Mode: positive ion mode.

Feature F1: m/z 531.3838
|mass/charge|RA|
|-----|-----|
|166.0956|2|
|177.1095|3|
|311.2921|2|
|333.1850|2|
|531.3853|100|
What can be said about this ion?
Ion C27H56NaO8+, likely [M+Na]+ of C27H56O8; structure open. Another ion of the same compound would help confirm this. Confidence 0.91. Eluted at 534 s.
Annotated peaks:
  311.2921: C20H39O2+
  333.1850: C14H30NaO7+
  531.3853: C27H56NaO8+ precursor

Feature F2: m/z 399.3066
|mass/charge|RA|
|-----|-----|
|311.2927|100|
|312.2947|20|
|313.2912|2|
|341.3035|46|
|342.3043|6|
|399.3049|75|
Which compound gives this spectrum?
[M+Na]+ of C21H44O5; a weak lead is 2-[2-[2-(2-tridecan-7-yloxyethoxy)ethoxy]ethoxy]ethanol, CCCCCCC(CCCCCC)OCCOCCOCCOCCO or something close to it. Another ion of the same compound would help confirm this. Confidence 0.51. Eluted at 542 s.
Annotated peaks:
  311.2927: C20H39O2+ (loss of CH5NaO3)
  341.3035: C21H41O3+ (loss of H3NaO2)
  399.3049: C21H44NaO5+ precursor

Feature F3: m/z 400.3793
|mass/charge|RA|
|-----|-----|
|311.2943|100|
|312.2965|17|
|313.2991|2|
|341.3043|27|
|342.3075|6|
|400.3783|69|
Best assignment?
Ion C24H50NO3+, likely [M]+ of C24H50NO3; structure open. Confidence 0.81. Eluted at 543 s.
Annotated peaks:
  311.2943: C20H39O2+ (loss of C4H11NO)
  341.3043: C21H41O3+ (loss of C3H9N)
  400.3783: C24H50NO3+ precursor

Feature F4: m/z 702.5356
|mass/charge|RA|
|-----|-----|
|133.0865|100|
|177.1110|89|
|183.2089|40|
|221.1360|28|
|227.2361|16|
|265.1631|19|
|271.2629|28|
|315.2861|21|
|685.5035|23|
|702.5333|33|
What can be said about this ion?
Ion C35H76NO12+, likely [M+NH4]+ of C35H72O12; structure open. Confidence 0.79. Eluted at 545 s.
Annotated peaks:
  183.2089: C13H27+
  221.1360: C10H21O5+
  227.2361: C15H31O+
  265.1631: C12H25O6+
  271.2629: C17H35O2+
  315.2861: C19H39O3+
  685.5035: C35H73O12+ (loss of NH3)
  702.5333: C35H76NO12+ precursor
Ranked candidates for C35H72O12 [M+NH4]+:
  CCCCCCCCCCCCCOCCOCCOCCOCCOCCOCCOCCOCCOCCOCCOCCO: 0.32
  CC(C)CCCCCCCCCCOCCOCCOCCOCCOCCOCCOCCOCCOCCOCCOCCO: 0.04
  none of these: 0.64

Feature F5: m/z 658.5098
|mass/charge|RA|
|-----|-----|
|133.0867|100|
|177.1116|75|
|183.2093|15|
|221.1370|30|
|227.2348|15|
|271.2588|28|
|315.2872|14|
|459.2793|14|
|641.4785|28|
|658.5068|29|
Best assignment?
[M+NH4]+ of C33H68O11; a weak lead is C13-Alcohol-10-ethoxylate, CCCCCCCCCCCCCOCCOCCOCCOCCOCCOCCOCCOCCOCCOCCO or something close to it. Likely class: Organooxygen compounds. Confidence 0.52. Eluted at 547 s.
Annotated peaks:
  183.2093: C13H27+
  221.1370: C10H21O5+
  227.2348: C15H31O+
  315.2872: C19H39O3+
  459.2793: C20H43O11+
  641.4785: C33H69O11+ (loss of NH3)
  658.5068: C33H72NO11+ precursor
Ranked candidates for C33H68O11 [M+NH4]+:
  C13-Alcohol-10-ethoxylate, CCCCCCCCCCCCCOCCOCCOCCOCCOCCOCCOCCOCCOCCOCCO: 0.41
  CC(C)CCCCCCCCCCOCCOCCOCCOCCOCCOCCOCCOCCOCCOCCO: 0.04
  none of these: 0.55

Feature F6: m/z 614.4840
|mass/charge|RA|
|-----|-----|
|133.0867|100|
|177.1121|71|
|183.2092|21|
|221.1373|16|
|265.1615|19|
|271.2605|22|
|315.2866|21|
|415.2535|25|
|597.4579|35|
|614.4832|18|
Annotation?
[M+NH4]+ of C31H64O10; a weak lead is CCCCCCCCCCCCCOCCOCCOCCOCCOCCOCCOCCOCCOCCO or something close to it. Confidence 0.51. Eluted at 548 s.
Annotated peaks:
  183.2092: C13H27+
  221.1373: C10H21O5+
  271.2605: C17H35O2+
  315.2866: C19H39O3+
  415.2535: C18H39O10+
  597.4579: C31H65O10+ (loss of NH3)
  614.4832: C31H68NO10+ precursor
Ranked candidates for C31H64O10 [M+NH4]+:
  CCCCCCCCCCCCCOCCOCCOCCOCCOCCOCCOCCOCCOCCO: 0.37
  CC(C)CCCCCCCCCCOCCOCCOCCOCCOCCOCCOCCOCCOCCO: 0.06
  CCCCCCCCCCC(C)COCCOCCOCCOCCOCCOCCOCCOCCOCCO: 0.04
  none of these: 0.53

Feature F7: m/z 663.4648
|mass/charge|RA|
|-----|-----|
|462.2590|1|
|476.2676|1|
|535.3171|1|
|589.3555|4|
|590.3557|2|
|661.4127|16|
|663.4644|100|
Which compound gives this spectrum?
Tentative composition C33H68NaO11+. Another ion of the same compound would help confirm this. Eluted at 550 s.

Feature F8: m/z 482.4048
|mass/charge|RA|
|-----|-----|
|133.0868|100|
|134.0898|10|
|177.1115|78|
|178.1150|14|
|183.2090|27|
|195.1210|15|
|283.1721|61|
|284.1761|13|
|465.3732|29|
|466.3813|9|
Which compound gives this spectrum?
Ion C25H56NO7+, likely [M+NH4]+ of C25H52O7; structure open. Confidence 0.87. Eluted at 555 s.
Annotated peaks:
  183.2090: C13H27+
  195.1210: C8H19O5+
  283.1721: C12H27O7+
  465.3732: C25H53O7+ (loss of NH3)
Ranked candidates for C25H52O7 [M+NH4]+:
  CCCCCCCCCCCCCOCCOCCOCCOCCOCCOCCO: 0.24
  CCCCCCCCCCCC(C)OCCOCCOCCOCCOCCOCCO (in silico): 0.08
  none of these: 0.68

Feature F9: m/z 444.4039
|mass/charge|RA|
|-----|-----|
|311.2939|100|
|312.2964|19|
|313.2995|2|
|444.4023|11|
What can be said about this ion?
Tentative composition C26H54NO4+. Confidence 0.68. Eluted at 563 s.
Annotated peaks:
  311.2939: C20H39O2+
  444.4023: C26H54NO4+ precursor
Ranked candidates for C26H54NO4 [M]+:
  CCCCCCCCCCCCCCCCCC(=O)OCC[N+](C)(C)CCOCCO (in silico): 0.11
  none of these: 0.89

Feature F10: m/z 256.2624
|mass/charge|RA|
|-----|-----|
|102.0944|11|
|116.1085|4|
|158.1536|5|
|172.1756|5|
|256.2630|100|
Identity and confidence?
Tentative composition C16H34NO+. Eluted at 569 s.

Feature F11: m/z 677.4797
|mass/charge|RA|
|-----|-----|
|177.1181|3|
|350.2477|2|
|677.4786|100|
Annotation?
Ion formula C34H70NaO11+; adduct and structure open. Another ion of the same compound would help confirm this. Eluted at 575 s.

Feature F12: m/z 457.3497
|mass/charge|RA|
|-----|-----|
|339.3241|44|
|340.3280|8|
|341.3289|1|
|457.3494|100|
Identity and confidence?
Tentative composition C24H50NaO6+. Another ion of the same compound would help confirm this. Confidence 0.73. Eluted at 583 s.
Annotated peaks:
  339.3241: C22H43O2+
  457.3494: C24H50NaO6+ precursor

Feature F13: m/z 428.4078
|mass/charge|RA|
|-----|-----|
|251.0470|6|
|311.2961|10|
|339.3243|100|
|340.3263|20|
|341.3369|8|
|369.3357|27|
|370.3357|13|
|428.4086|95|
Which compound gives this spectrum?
Ion C26H54NO3+, likely [M]+ of C26H54NO3; structure open. Confidence 0.78. Eluted at 597 s.
Annotated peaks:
  311.2961: C20H39O2+
  339.3243: C22H43O2+ (loss of C4H11NO)
  369.3357: C23H45O3+ (loss of C3H9N)
  370.3357: C22H44NO3+ (loss of C4H10)
  428.4086: C26H54NO3+ precursor
Ranked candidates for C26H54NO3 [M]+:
  CCCCCCCCCCCCCCCCCCCC(=O)OCC[N+](C)(C)CCO (in silico): 0.17
  none of these: 0.83

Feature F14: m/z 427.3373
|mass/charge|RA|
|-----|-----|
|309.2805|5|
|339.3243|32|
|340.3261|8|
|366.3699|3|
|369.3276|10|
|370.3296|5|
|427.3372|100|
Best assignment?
[M+Na]+ of C23H48O5; a weak lead is 2-[2-[2-(2-pentadecoxyethoxy)ethoxy]ethoxy]ethanol, CCCCCCCCCCCCCCCOCCOCCOCCOCCO or something close to it. Another ion of the same compound would help confirm this. Confidence 0.62. Eluted at 599 s.
Annotated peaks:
  309.2805: C20H37O2+
  339.3243: C22H43O2+ (loss of CH5NaO3)
  427.3372: C23H48NaO5+ precursor

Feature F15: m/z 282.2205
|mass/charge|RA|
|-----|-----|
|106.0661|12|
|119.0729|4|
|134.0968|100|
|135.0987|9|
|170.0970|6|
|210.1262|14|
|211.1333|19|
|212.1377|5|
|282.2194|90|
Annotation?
Tentatively N-phenyl-4-(2,4,4-trimethylpentan-2-yl)aniline, CC(C)(C)CC(C)(C)c1ccc(Nc2ccccc2)cc1 (C20H27N, [M+H]+). Confidence 0.57. Eluted at 603 s.
Annotated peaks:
  106.0661: C7H8N+
  134.0968: C9H12N+
  170.0970: C12H12N+
  210.1262: C15H16N+ (loss of C5H12)
  282.2194: C20H28N+ precursor
Ranked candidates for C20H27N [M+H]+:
  N-phenyl-4-(2,4,4-trimethylpentan-2-yl)aniline, CC(C)(C)CC(C)(C)c1ccc(Nc2ccccc2)cc1: 0.57
  DBDPA, CC(C)(C)c1ccc(Nc2ccc(C(C)(C)C)cc2)cc1: 0.10
  4-(2-methylheptan-2-yl)-N-phenylaniline, CCCCCC(C)(C)c1ccc(Nc2ccccc2)cc1: 0.06
  none of these: 0.27

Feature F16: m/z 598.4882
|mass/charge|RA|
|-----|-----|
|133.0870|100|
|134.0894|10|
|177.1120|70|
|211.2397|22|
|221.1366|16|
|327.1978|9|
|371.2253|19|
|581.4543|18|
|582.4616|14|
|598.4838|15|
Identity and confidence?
[M+NH4]+ of C31H64O9; a weak lead is CCCCCCCCCCCCCCCOCCOCCOCCOCCOCCOCCOCCOCCO or something close to it. Likely class: Organooxygen compounds. Confidence 0.51. Eluted at 606 s.
Annotated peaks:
  211.2397: C15H31+
  371.2253: C16H35O9+
  582.4616: C30H64NO9+ (loss of CH4)
  598.4838: C31H68NO9+ precursor
Ranked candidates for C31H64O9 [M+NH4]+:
  CCCCCCCCCCCCCCCOCCOCCOCCOCCOCCOCCOCCOCCO: 0.41
  none of these: 0.59

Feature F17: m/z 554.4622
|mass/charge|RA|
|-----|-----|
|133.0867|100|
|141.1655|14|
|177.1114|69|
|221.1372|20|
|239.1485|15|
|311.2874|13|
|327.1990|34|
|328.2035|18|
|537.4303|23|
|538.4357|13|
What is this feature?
[M+NH4]+ of C29H60O8; a weak lead is CCCCCCCCCCCCCCCOCCOCCOCCOCCOCCOCCOCCO or something close to it. Confidence 0.54. Eluted at 607 s.
Annotated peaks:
  141.1655: C10H21+
  239.1485: C10H23O6+
  327.1990: C14H31O8+
  537.4303: C29H61O8+ (loss of NH3)
  538.4357: C28H60NO8+ (loss of CH4)
Ranked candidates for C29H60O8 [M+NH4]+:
  CCCCCCCCCCCCCCCOCCOCCOCCOCCOCCOCCOCCO: 0.54
  none of these: 0.46

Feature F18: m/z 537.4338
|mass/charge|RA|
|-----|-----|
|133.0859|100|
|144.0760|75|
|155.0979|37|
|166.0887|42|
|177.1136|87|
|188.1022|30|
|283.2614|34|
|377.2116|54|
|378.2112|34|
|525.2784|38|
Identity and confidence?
Ion C29H61O8+, likely [M+H]+ of C29H60O8; structure open. Much of the strong signal is not assigned to this ion. Eluted at 609 s.

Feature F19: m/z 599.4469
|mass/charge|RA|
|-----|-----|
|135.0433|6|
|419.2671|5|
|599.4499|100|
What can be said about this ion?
Ion C32H64NaO8+, likely [M+Na]+ of C32H64O8; structure open. Another ion of the same compound would help confirm this. Confidence 0.85. Eluted at 641 s.

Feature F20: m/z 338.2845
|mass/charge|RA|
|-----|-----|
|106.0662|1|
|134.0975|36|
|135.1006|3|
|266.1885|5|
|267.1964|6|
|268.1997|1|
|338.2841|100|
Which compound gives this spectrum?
Likely CC(C)(C)CC(C)(C)c1ccc(Nc2ccc(C(C)(C)C)cc2)cc1 (C24H35N, [M+H]+). Confidence 0.75. Eluted at 664 s.
Annotated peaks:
  134.0975: C9H12N+
  266.1885: C19H24N+ (piece *C(C)(C)c1ccc(Nc2ccc(C(C)(C)C)cc2)cc1)
  338.2841: C24H36N+ precursor
Ranked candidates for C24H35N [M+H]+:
  CC(C)(C)CC(C)(C)c1ccc(Nc2ccc(C(C)(C)C)cc2)cc1: 0.75
  none of these: 0.25

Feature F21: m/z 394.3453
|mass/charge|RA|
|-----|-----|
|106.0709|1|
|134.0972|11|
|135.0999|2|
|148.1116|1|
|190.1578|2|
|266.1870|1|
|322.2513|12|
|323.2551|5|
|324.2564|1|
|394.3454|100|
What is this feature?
Tentatively DODPA, CC(C)(C)CC(C)(C)c1ccc(Nc2ccc(C(C)(C)CC(C)(C)C)cc2)cc1 (C28H43N, [M+H]+). Likely class: Benzene and substituted derivatives. Confidence 0.69. Eluted at 720 s.
Annotated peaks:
  134.0972: C9H12N+
  148.1116: C10H14N+
  190.1578: C13H20N+
  266.1870: C19H24N+
  322.2513: C23H32N+ (loss of C5H12)
  394.3454: C28H44N+ precursor
Ranked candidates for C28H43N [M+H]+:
  DODPA, CC(C)(C)CC(C)(C)c1ccc(Nc2ccc(C(C)(C)CC(C)(C)C)cc2)cc1: 0.69
  CCCCCC(C)(C)c1ccc(Nc2ccc(C(C)(C)CCCCC)cc2)cc1: 0.12
  CCC(C)(C)C(C)(C)c1ccc(Nc2ccc(C(C)(C)C(C)(C)CC)cc2)cc1: 0.04
  none of these: 0.15

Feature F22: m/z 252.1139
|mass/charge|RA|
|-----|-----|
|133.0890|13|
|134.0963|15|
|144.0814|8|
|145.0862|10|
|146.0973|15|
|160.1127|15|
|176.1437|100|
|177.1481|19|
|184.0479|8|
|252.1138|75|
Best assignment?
Ranked ion formulas (unconfirmed): C14H19ClNO+, score 0.34. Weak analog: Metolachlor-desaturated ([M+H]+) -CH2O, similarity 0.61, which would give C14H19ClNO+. Eluted at 853 s.

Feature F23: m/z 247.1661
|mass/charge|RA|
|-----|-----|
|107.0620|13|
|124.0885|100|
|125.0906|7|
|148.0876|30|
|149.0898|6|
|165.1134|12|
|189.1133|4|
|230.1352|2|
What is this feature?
Tentative composition C12H19N6+. Confidence 0.74. Eluted at 855 s.
Annotated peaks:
  107.0620: C6H7N2+
  124.0885: C6H10N3+
  148.0876: C8H10N3+ (loss of C4H9N3)
  165.1134: C8H13N4+ (loss of C4H6N2)
  189.1133: C10H13N4+ (loss of C2H6N2)

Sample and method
Source given for the study: Homo sapiens
Instrument: maXis
Preparation in this study: Dust extracts analysed by reversed-phase LC on a Bruker maXis QTOF, positive mode data-dependent MS/MS, m/z 50-2000, 16 min gradient.
Material: child mattress dust
Health: no asthma
Study: Mattress Dust
Keywords: asthma
Repository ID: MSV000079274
